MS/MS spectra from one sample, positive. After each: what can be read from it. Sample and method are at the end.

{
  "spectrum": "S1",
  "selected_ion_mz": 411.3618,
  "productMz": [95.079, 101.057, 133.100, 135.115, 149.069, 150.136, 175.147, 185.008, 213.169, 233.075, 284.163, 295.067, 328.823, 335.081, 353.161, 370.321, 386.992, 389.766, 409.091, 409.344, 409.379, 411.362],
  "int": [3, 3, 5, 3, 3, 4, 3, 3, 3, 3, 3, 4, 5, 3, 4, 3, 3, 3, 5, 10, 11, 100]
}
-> Ion formula probably C29H47O+. This scan alone may not settle the call. Retention time: 6.6 min.

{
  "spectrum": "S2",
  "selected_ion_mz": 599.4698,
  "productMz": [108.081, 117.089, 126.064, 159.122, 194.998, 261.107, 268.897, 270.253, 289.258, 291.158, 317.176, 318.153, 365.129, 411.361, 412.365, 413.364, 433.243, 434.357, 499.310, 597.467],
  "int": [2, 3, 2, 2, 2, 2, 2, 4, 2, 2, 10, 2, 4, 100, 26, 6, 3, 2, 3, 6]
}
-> C38H63O5+; most likely C38H62O5 as [M+H]+. No structure assigned. (p = 0.70). Retention time: 6.6 min.
Peak formulas, by exact mass: 411.361 C29H47O+ | 317.176 C19H25O4+
Chance of each structure for C38H62O5 [M+H]+: CCC(CCC(C)C1CCC2C3C(=O)C=C4CC(OC(=O)CCCCCCCC(=O)O)CCC4(C)C3CCC12C)C(C)C (in silico): 0.15 | something else: 0.85

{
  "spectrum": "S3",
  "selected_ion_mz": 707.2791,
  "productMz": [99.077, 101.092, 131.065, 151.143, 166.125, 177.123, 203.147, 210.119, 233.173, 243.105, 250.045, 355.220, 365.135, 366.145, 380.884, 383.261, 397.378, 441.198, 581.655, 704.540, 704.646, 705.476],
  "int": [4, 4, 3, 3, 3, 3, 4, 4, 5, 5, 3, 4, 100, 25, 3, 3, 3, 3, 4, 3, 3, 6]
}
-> [2M+Na]+ of C20H22O5; best candidate, uncertain: Di(propylene glycol) dibenzoate, CC(COCC(C)OC(=O)c1ccccc1)OC(=O)c1ccccc1. Another ion of the same compound would help confirm this. (p = 0.54). Retention time: 6.6 min.
Peak formulas, by exact mass: 243.105 C8H19O8+ | 233.173 C12H25O4+

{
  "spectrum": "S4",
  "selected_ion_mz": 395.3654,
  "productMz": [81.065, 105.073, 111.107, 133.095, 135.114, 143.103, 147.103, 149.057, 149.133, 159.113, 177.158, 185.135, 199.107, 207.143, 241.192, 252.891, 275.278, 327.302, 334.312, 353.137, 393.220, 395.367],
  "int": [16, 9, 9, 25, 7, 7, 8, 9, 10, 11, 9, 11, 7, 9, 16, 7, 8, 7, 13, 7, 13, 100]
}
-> Ion formula probably C29H47+. This scan alone may not settle the call. Retention time: 6.7 min.

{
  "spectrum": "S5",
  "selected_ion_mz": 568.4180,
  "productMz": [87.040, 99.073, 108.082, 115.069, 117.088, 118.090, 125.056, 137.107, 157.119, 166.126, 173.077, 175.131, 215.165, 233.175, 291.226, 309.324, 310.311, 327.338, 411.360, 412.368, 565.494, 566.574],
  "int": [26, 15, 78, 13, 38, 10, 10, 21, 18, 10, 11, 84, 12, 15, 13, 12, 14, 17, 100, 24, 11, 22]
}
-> By mass alone: 137.107 C8H13N2+, 108.082 C7H10N+. Retention time: 6.7 min.

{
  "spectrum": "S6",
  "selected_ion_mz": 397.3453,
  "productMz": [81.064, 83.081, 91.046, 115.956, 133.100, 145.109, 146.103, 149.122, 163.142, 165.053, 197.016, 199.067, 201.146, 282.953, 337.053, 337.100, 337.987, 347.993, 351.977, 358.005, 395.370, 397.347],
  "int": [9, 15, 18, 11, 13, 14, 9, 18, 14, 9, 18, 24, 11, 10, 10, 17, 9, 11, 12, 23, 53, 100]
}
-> Ion formula probably C28H45O+. This scan alone may not settle the call. Some main peaks are unassigned, so the spectrum may be mixed. Retention time: 6.8 min.

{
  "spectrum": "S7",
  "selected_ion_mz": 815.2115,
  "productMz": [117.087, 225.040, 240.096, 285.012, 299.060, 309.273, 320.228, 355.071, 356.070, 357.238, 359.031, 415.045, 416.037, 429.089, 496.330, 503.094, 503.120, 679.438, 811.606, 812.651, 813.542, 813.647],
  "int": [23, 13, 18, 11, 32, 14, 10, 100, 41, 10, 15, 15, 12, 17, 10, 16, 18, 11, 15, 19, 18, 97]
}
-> Likely siloxane background ion. This scan alone may not settle the call. (p = 0.93). Retention time: 6.8 min.

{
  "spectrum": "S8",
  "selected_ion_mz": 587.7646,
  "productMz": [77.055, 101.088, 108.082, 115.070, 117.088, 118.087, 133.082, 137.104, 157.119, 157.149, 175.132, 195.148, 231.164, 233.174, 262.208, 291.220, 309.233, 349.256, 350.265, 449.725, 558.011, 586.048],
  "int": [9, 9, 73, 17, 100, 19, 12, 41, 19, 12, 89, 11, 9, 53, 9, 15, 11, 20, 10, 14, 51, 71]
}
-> By mass alone: 118.087 C5H12NO2+, 108.082 C7H10N+. Retention time: 6.9 min.

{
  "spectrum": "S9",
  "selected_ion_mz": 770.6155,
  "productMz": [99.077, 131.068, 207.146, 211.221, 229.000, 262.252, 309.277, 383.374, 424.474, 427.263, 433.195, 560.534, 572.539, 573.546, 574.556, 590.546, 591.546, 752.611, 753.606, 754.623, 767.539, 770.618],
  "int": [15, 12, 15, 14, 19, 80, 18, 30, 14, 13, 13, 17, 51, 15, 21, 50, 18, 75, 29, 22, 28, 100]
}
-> C44H84NO9+; most likely C44H83NO9 as [M+H]+. No structure assigned. Likely class: Sphingolipids. (p = 0.75). Retention time: 7.0 min.
Peak formulas, by exact mass: 770.618 precursor | 591.546 C42H71O+ | 590.546 C38H72NO3+ | 574.556 C38H72NO2+ | 573.546 C35H73O5+ | 572.539 C38H70NO2+ | 560.534 C37H70NO2+ | 427.263 C23H39O7+ | 309.277 C20H37O2+ | 262.252 C18H32N+ | 131.068 C6H11O3+

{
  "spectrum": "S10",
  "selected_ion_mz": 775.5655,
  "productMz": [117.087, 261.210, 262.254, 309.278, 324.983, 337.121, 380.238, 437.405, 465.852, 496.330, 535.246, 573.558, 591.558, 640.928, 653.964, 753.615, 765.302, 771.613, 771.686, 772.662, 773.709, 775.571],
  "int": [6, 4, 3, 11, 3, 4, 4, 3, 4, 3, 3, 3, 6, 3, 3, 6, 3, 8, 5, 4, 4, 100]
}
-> Ion formula probably C44H80NaO9+. Another ion of the same compound would help confirm this. Retention time: 7.0 min.

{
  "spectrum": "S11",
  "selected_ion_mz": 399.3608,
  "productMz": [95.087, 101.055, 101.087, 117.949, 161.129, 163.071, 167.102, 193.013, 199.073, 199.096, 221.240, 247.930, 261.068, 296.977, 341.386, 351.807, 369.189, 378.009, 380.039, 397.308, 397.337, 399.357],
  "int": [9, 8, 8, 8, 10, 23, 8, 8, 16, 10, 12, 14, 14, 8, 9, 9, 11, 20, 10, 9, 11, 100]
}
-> Ion formula probably C28H47O+. This scan alone may not settle the call. Retention time: 7.0 min.

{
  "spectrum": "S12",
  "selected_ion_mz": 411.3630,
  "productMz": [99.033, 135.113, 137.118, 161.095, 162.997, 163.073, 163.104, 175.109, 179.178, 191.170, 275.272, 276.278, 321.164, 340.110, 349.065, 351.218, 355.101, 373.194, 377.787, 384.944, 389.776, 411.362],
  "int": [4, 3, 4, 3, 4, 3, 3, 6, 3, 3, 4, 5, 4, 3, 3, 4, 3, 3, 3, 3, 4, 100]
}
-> Ion formula probably C29H47O+. Another ion of the same compound would help confirm this. Retention time: 7.0 min.

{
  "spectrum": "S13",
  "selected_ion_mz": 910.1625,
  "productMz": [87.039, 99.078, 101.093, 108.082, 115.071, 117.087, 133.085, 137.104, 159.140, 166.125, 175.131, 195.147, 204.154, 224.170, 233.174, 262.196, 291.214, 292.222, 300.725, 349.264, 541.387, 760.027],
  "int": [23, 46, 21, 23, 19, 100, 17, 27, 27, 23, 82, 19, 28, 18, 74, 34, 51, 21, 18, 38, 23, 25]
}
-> By mass alone: 108.082 C7H10N+. Retention time: 7.1 min.

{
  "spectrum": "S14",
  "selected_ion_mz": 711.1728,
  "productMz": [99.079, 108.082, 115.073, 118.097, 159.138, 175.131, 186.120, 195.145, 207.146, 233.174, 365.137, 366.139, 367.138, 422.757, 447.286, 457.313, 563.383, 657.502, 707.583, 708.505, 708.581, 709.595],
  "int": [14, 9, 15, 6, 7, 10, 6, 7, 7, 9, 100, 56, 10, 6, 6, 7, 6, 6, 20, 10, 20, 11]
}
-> By mass alone: 118.097 C4H12N3O+, 108.082 C7H10N+. Retention time: 7.2 min.

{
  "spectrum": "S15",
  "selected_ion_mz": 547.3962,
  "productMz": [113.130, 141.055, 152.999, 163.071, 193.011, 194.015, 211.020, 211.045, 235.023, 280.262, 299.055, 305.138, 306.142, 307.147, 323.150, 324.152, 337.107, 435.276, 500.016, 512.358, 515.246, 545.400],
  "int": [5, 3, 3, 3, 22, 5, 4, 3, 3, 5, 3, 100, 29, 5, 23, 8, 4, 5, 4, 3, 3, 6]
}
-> C33H55O6+; most likely C33H54O6 as [M+H]+. No structure assigned. (p = 0.94). Retention time: 7.2 min.
Peak formulas, by exact mass: 435.276 C25H39O6+ | 323.150 C17H23O6+ | 305.138 C17H21O5+ | 193.011 C9H5O5+
Chance of each structure for C33H54O6 [M+H]+: Tris(2-ethylhexyl)trimellitate, CCCCC(CC)COC(=O)c1ccc(C(=O)OCC(CC)CCCC)c(C(=O)OCC(CC)CCCC)c1: 0.30 | trioctyl benzene-1,2,4-tricarboxylate, CCCCCCCCOC(=O)c1ccc(C(=O)OCCCCCCCC)c(C(=O)OCCCCCCCC)c1: 0.14 | tris(6-methylheptyl) benzene-1,2,4-tricarboxylate, CC(C)CCCCCOC(=O)c1ccc(C(=O)OCCCCCC(C)C)c(C(=O)OCCCCCC(C)C)c1: 0.09 | trioctan-2-yl benzene-1,2,4-tricarboxylate, CCCCCCC(C)OC(=O)c1ccc(C(=O)OC(C)CCCCCC)c(C(=O)OC(C)CCCCCC)c1: 0.04 | something else: 0.43

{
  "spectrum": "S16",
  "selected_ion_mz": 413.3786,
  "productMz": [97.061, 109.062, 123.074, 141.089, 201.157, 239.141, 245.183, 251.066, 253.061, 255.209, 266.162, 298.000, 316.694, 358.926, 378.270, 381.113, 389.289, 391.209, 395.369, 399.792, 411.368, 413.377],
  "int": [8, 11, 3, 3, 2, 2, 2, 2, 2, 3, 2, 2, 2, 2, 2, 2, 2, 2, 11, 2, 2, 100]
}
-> Ion formula probably C29H49O+. Retention time: 7.2 min.

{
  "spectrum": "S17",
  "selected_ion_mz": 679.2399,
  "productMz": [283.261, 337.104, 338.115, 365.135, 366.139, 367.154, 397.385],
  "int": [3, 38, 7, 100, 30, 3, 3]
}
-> Formula candidates: C36H39O13+, score 0.27; C29H43O18+, score 0.24. Retention time: 7.2 min.

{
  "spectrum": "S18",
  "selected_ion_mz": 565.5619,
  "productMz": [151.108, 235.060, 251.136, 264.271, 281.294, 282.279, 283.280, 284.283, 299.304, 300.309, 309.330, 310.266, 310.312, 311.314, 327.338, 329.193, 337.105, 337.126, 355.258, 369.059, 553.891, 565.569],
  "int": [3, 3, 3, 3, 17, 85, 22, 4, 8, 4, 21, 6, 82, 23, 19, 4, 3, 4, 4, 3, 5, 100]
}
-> [M+H]+ of C36H72N2O2; probably N-[2-(hexadecanoylamino)ethyl]octadecanamide, CCCCCCCCCCCCCCCCCC(=O)NCCNC(=O)CCCCCCCCCCCCCCC or a near isomer. (p = 0.71). Retention time: 7.3 min.
Peak formulas, by exact mass: 565.569 precursor | 327.338 C20H43N2O+ | 310.312 C20H40NO+ | 299.304 C18H39N2O+ | 282.279 C18H36NO+ | 281.294 C18H37N2+
Chance of each structure for C36H72N2O2 [M+H]+: N-[2-(hexadecanoylamino)ethyl]octadecanamide, CCCCCCCCCCCCCCCCCC(=O)NCCNC(=O)CCCCCCCCCCCCCCC: 0.71 | something else: 0.29

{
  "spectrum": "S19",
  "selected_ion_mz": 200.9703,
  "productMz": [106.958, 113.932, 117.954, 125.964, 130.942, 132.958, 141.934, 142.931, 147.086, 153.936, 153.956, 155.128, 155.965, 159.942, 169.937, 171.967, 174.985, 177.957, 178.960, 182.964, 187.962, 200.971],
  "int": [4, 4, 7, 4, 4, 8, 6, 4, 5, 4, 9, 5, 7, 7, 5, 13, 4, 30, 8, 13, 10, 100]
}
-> Likely inorganic or metal-containing ion. This scan alone may not settle the call. (p = 0.73). Retention time: 7.4 min.

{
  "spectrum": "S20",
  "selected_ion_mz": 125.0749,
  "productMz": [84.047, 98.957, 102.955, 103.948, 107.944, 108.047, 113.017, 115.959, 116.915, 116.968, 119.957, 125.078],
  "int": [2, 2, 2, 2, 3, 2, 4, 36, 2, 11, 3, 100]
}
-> Likely inorganic or metal-containing ion. (p = 0.80). Retention time: 7.5 min.

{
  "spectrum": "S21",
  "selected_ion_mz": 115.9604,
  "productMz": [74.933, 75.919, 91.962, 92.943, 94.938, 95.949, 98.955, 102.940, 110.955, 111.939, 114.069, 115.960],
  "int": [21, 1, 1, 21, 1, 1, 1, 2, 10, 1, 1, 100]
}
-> Likely inorganic or metal-containing ion. (p = 0.80). Retention time: 7.5 min.

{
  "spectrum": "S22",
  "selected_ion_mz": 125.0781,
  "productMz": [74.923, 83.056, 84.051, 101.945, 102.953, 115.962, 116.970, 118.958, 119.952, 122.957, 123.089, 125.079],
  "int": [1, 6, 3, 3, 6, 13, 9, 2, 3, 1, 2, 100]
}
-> Likely inorganic or metal-containing ion. (p = 0.80). Retention time: 7.5 min.

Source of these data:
Sample origin: Homo sapiens
Mass spectrometer: maXis
Sample: material: skin; clinical group: healthy
Dataset: DrugMetabolism
